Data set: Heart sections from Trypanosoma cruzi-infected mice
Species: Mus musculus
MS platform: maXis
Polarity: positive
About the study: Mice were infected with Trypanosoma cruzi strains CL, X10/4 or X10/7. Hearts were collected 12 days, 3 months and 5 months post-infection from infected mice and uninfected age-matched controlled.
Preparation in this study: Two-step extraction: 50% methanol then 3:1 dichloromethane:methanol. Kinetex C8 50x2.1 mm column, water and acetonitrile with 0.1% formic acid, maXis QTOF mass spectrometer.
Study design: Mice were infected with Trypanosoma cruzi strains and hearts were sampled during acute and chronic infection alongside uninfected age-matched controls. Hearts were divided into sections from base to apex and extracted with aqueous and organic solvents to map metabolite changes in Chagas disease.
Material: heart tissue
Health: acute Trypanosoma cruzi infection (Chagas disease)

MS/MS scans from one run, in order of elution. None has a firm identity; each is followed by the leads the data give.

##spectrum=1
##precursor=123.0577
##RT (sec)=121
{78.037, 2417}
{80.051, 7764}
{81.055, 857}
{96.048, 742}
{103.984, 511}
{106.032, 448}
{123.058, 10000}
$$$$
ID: Precursor loses HNCO to 80.051, CH3NO to 78.037.

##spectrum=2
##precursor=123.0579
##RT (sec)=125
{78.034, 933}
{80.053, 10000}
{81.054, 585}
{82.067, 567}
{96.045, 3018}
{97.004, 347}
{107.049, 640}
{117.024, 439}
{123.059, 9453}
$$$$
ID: Precursor loses HNCO to 80.053. By mass alone: 96.045 C5H6NO+.

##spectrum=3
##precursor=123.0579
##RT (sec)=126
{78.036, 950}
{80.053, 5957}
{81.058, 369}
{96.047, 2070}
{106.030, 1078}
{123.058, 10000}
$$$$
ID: Precursor loses HCN to 96.047, HNCO to 80.053, CH3NO to 78.036.

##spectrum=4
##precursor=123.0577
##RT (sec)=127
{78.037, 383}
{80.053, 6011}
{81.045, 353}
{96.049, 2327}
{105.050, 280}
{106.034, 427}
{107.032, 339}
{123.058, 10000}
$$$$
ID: Precursor loses HNCO to 80.053. By mass alone: 81.045 C4H5N2+.

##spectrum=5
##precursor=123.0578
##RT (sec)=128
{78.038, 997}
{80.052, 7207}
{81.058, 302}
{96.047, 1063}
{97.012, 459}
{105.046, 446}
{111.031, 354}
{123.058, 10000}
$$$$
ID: Precursor loses HCN to 96.047, HNCO to 80.052.

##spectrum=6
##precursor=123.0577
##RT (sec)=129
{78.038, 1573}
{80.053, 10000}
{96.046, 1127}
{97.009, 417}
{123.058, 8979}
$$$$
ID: Precursor loses HNCO to 80.053. Best ion formula, uncertain: C3H11N2OS+. Possibly formed in the source.

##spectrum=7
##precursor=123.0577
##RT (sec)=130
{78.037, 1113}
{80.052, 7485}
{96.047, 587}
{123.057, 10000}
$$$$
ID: Precursor loses HNCO to 80.052, CH3NO to 78.037. Best ion formula, uncertain: C3H11N2OS+. Possibly formed in the source.

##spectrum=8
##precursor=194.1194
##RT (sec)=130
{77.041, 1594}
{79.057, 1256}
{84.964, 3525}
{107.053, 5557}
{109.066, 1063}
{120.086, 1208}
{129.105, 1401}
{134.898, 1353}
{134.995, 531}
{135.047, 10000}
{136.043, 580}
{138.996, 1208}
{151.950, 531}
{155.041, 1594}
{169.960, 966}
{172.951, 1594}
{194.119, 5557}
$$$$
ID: Precursor loses C3H9N to 135.047. Best ion formula, uncertain: C11H16NO2+. Some main peaks are unassigned, so the spectrum may be mixed.

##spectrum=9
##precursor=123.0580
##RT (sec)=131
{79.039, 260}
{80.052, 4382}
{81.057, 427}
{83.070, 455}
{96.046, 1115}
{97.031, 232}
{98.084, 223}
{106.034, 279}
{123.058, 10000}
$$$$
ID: Precursor loses HNCO to 80.052. By mass alone: 96.046 C5H6NO+.

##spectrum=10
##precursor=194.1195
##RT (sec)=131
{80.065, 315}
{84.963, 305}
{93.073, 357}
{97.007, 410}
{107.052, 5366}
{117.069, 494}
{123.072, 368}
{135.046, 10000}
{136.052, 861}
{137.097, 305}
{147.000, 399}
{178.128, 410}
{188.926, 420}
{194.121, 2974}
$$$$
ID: Precursor loses C3H9N to 135.046. The ion is C11H16NO2+. This scan alone may not settle the call. Some main peaks are unassigned, so the spectrum may be mixed.

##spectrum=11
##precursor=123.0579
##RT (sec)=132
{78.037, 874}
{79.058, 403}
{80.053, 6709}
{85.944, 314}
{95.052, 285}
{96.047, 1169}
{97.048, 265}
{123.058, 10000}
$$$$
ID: Precursor loses HCN to 96.047, HNCO to 80.053, CH3NO to 78.037.

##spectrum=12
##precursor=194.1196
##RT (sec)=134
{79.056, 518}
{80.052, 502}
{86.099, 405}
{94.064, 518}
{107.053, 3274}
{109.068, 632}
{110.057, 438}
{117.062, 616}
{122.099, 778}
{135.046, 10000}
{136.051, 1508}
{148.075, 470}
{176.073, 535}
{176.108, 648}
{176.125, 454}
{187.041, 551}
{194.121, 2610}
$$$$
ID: Precursor loses C3H9N to 135.046. Best ion formula, uncertain: C11H16NO2+. This scan alone may not settle the call. Some main peaks are unassigned, so the spectrum may be mixed.

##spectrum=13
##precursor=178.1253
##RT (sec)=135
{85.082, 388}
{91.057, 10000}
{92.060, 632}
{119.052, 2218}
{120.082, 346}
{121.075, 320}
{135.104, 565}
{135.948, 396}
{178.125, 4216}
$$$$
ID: Precursor loses C3H9N to 119.052. Formula candidates: C8H20NOS+ (score 0.29, explains 41%).

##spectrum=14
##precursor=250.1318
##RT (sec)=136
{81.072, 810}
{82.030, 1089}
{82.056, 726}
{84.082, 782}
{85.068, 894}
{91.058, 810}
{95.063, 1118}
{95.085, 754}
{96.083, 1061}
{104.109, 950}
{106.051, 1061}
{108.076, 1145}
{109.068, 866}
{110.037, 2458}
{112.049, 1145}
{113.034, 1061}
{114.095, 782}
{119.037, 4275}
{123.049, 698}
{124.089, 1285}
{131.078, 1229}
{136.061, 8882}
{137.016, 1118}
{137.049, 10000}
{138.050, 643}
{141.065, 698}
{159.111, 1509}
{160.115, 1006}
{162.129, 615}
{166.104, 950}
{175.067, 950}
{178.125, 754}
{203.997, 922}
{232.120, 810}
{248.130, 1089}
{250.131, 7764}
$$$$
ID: Best ion formula, uncertain: C11H16N5O2+. This scan alone may not settle the call. Confidence 0.64.

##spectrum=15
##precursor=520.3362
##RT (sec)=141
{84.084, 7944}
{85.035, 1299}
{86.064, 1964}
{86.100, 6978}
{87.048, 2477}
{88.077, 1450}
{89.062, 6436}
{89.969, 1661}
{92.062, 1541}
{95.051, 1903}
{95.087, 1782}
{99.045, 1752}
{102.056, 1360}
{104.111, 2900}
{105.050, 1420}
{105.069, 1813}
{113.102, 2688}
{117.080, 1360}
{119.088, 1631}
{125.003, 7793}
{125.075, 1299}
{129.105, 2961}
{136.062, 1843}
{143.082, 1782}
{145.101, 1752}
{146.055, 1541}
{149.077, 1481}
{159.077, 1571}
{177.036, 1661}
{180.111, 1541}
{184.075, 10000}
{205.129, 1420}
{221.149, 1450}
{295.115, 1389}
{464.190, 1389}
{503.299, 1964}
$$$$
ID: By mass alone: 99.045 C5H7O2+, 95.087 C7H11+, 95.051 C6H7O+.

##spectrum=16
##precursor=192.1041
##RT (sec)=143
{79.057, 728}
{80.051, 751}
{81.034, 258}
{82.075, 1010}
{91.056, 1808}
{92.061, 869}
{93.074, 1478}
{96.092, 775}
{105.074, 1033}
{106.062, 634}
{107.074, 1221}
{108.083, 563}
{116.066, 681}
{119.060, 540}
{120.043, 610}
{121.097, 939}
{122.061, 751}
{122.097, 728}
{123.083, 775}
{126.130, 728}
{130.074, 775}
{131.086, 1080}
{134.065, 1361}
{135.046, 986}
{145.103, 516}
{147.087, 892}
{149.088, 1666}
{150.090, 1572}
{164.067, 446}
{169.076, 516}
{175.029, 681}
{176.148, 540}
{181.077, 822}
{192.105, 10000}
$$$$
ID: By mass alone: 131.086 C10H11+, 122.097 C8H12N+, 80.051 C5H6N+.
